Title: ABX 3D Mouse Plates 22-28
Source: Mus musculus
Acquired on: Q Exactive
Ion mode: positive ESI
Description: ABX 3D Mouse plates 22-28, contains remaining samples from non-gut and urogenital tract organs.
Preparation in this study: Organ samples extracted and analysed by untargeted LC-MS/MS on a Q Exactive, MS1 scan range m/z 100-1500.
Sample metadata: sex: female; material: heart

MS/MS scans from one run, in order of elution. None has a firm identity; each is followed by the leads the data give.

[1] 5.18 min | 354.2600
294.2419	100	C18H32NO2+ loss of C2H4O2
276.2313	26	C18H30NO+ loss of C2H6O3
277.2156	22	C18H29O2+ loss of C2H7NO2
259.2050	15	C18H27O+ loss of C2H9NO3
336.2523	10	C20H34NO3+ loss of H2O
107.0854	10	C8H11+
93.0697	10	C7H9+
81.0700	6	C6H9+
318.2406	5
105.0701	5	C8H9+
67.0546	4	C5H7+
60.0448	4	C2H6NO+
121.0646	4	C8H9O+
177.1268	4
129.0701	4
133.1016	4
125.0958	4
99.0803	3
69.0701	3
117.0695	3
109.1009	3
157.1006	3
79.0543	3
91.0542	3
71.0859	3
95.0852	3
274.2169	3
292.2264	3
83.0854	3
161.1328	3
119.0856	3
97.1010	3
138.1280	3
109.0645	3
53.9196	2
ID: Ion formula probably C20H36NO4+. Estimated probability 0.72.

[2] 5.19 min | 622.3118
104.1068	100	C5H14NO+
86.0964	22	C5H12N+
563.2344	14
146.9816	7	C2H5NaO4P+
564.2437	3
439.2426	2
ID: A weak lead: PC 22:5;O, C30H50NO9P, [M+Na]+. Estimated probability 0.53.

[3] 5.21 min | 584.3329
184.0730	100	C5H15NO4P+
104.1068	53	C5H14NO+
86.0964	20	C5H12N+
124.9996	7	C2H6O4P+
60.0811	5	C3H10N+
566.3225	4
185.0764	2
ID: A weak lead: LPC 22:6;O, C30H50NO8P, [M+H]+. Estimated probability 0.59.

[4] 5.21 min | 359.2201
341.2083	100
359.2197	49	C22H31O4+ (precursor)
81.0700	26	C6H9+
109.0645	23	C7H9O+
323.1982	19
105.0695	16	C8H9+
131.0853	15	C10H11+
145.1012	15	C11H13+
117.0696	15	C9H9+
91.0541	13	C7H7+
107.0490	11	C7H7O+
93.0697	11	C7H9+
187.1116	11	C13H15O+
342.2127	11
79.0543	10	C6H7+
67.0544	10	C5H7+
149.0958	10	C10H13O+
129.0698	10	C10H9+
159.1167	9	C12H15+
175.1481	9	C13H19+
119.0854	9	C9H11+
169.1008	9	C13H13+
133.1009	8	C10H13+
81.0335	8	C5H5O+
201.1634	7	C15H21+
113.0597	5	C6H9O2+
95.0855	5	C7H11+
111.0439	5	C6H7O2+
157.1009	5	C12H13+
143.0853	5	C11H11+
107.0854	4	C8H11+
225.1629	4	C17H21+
141.0695	4	C11H9+
121.0642	4	C8H9O+
97.0647	4
171.1166	4
ID: Composition C22H31O4+; not identified further. Estimated probability 1.00.

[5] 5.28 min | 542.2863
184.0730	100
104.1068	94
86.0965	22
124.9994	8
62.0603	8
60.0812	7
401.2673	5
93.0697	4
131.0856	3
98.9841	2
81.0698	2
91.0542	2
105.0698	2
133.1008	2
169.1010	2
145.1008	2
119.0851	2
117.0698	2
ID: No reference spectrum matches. Tentative formulas, best first: C27H45NO8P+ (100% of fragment height). By mass alone: 104.1068 C5H14NO+, 86.0965 C5H12N+, 62.0603 C2H8NO+, 60.0812 C3H10N+.

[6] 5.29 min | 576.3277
184.0729	100	C5H15NO4P+
104.1068	85	C5H14NO+
86.0964	26	C5H12N+
60.0812	6	C3H10N+
124.9996	5	C2H6O4P+
434.0089	5
227.1959	5
533.7173	5
565.7681	5
99.9616	4
ID: C28H51NO9P+; most likely C28H50NO9P as [M+H]+. No structure assigned. Class: Glycerophospholipids. Estimated probability 0.97.

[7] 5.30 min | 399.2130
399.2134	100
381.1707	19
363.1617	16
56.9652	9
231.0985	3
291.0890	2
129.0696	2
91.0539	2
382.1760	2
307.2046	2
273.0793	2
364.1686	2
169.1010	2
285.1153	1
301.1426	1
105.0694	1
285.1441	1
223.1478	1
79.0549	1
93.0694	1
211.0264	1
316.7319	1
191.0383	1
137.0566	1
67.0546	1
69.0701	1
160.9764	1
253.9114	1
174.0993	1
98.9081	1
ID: Ion formula probably C22H32NaO5+. A better scan would help confirm this.

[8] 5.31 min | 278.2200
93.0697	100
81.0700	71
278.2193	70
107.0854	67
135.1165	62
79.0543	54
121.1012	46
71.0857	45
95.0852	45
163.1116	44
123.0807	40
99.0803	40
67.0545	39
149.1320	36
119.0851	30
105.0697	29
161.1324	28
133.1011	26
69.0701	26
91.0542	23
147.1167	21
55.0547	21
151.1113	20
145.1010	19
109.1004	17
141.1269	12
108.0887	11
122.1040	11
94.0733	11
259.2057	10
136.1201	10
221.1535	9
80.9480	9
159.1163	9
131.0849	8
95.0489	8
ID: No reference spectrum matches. Formula: undetermined. By mass alone: 141.1269 C9H17O+, 109.1004 C8H13+, 99.0803 C6H11O+, 95.0852 C7H11+, 81.0700 C6H9+, 71.0857 C5H11+, 69.0701 C5H9+, 67.0545 C5H7+, 55.0547 C4H7+.

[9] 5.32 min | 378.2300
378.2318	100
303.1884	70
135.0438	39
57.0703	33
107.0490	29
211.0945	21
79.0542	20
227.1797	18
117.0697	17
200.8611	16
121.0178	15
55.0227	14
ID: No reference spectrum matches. Formula: undetermined. By mass alone: 117.0697 C9H9+, 107.0490 C7H7O+, 79.0542 C6H7+, 57.0703 C4H9+.

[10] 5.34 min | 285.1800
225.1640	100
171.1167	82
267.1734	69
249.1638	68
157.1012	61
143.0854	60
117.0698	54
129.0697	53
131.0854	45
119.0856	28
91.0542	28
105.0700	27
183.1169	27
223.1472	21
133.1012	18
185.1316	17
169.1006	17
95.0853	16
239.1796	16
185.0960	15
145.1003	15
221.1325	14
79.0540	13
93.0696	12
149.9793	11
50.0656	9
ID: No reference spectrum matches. Formula: undetermined. By mass alone: 145.1003 C11H13+, 133.1012 C10H13+, 119.0856 C9H11+, 105.0700 C8H9+, 95.0853 C7H11+, 93.0696 C7H9+, 91.0542 C7H7+, 79.0540 C6H7+.

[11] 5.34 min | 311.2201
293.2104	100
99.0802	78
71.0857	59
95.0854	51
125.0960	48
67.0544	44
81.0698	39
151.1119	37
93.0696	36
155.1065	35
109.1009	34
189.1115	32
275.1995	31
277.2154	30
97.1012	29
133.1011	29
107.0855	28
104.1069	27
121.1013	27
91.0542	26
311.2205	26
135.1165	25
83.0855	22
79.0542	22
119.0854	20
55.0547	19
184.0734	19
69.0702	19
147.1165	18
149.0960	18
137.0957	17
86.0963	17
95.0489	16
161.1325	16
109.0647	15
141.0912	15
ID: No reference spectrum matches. Formula: undetermined. Precursor loses H2O to 293.2104, 2 H2O to 275.1995. By mass alone: 161.1325 C12H17+, 155.1065 C9H15O2+, 151.1119 C10H15O+, 149.0960 C10H13O+, 147.1165 C11H15+, 141.0912 C8H13O2+, 137.0957 C9H13O+, 135.1165 C10H15+, 133.1011 C10H13+, 125.0960 C8H13O+, 121.1013 C9H13+, 119.0854 C9H11+, 109.1009 C8H13+, 109.0647 C7H9O+, 107.0855 C8H11+, 104.1069 C5H14NO+, 99.0802 C6H11O+, 97.1012 C7H13+, 95.0854 C7H11+, 95.0489 C6H7O+, 93.0696 C7H9+, 91.0542 C7H7+, 86.0963 C5H12N+, 83.0855 C6H11+, 81.0698 C6H9+, 79.0542 C6H7+, 71.0857 C5H11+, 69.0702 C5H9+, 67.0544 C5H7+, 55.0547 C4H7+.

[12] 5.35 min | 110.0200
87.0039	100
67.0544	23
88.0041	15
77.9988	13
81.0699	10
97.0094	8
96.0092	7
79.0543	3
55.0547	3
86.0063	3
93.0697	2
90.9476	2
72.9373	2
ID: Probably not a sample metabolite as such: magnesium adduct ion, MgC2H4N3O+. A better scan would help confirm this. Estimated probability 0.89.

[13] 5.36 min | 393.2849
376.2590	100	C21H34N3O3+ loss of NH3
351.1824	32
352.1870	24
334.1761	21
333.1738	19
377.2630	9
95.0855	7	C7H11+
369.1934	6
301.2141	6
119.0857	5	C9H11+
370.2003	5
350.8835	5
67.0546	5	C5H7+
356.3544	4
ID: Ion formula probably C21H37N4O3+. A better scan would help confirm this. Estimated probability 0.82.

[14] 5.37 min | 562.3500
184.0730	100	C5H15NO4P+
104.1068	71	C5H14NO+
86.0964	20	C5H12N+
60.0812	9	C3H10N+
544.3414	5
124.9994	4	C2H6O4P+
185.0766	3
127.9827	3
ID: Likely the lipid PC 20:2 (C28H52NO8P, [M+H]+). Estimated probability 0.83.

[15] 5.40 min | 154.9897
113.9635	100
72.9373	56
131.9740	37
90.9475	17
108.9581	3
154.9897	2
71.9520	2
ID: Reads as inorganic or metal-containing ion. Estimated probability 0.80.

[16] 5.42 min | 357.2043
357.2043	100	C22H29O4+ (precursor)
339.1911	43
223.0638	22
93.0697	22	C7H9+
131.0854	22	C10H11+
129.0698	19	C10H9+
81.0700	12	C6H9+
90.9765	9
157.1012	9	C12H13+
173.1326	9	C13H17+
107.0487	9	C7H7O+
169.1009	9	C13H13+
199.1125	8
143.0854	8	C11H11+
117.0699	8	C9H9+
105.0698	8	C8H9+
119.0854	8	C9H11+
91.0541	8	C7H7+
95.0854	7	C7H11+
133.0645	7	C9H9O+
79.0541	6	C6H7+
159.0806	6	C11H11O+
97.0645	6	C6H9O+
67.0545	6	C5H7+
107.0851	6	C8H11+
101.0228	6	C4H5O3+
111.0799	6	C7H11O+
113.0591	6	C6H9O2+
145.1010	6	C11H13+
355.2396	6
175.1119	6	C12H15O+
118.1607	5
246.1169	5
60.0895	4
57.0337	4	C3H5O+
ID: Ion formula probably C22H29O4+. Estimated probability 0.74.
Structure candidates for C22H30O5 [M+H-H2O]+, most likely first: 11% Cicaprost, CCC#CCC(C)C(O)C#CC1C(O)CC2CC(=CCOCC(=O)O)CC21 | 89% none of these
